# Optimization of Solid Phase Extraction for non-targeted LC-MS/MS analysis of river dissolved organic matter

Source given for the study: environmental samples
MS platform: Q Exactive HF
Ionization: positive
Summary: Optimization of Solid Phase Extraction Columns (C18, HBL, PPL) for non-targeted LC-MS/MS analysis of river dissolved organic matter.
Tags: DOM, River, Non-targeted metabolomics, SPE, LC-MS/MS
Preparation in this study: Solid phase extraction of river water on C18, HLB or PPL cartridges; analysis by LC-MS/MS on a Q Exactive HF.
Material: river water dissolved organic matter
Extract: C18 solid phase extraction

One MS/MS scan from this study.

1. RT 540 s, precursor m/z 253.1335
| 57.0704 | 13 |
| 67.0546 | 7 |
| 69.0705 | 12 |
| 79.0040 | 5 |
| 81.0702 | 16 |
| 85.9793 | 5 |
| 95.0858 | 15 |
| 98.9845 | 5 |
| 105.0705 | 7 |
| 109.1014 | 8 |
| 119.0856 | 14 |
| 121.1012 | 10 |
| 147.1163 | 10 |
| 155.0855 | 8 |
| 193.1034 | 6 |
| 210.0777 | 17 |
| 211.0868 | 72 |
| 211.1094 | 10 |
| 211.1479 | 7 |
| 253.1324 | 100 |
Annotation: Likely formula C16H16N2O ([M+H]+, ion C16H17N2O+).
Peaks:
57.0704: C4H9+
67.0546: C5H7+
69.0705: C5H9+
81.0702: C6H9+
95.0858: C7H11+
105.0705: C8H9+
109.1014: C8H13+
119.0856: C9H11+
121.1012: C9H13+
155.0855: C12H11+
211.0868: C13H11N2O+
253.1324: C16H17N2O+ precursor
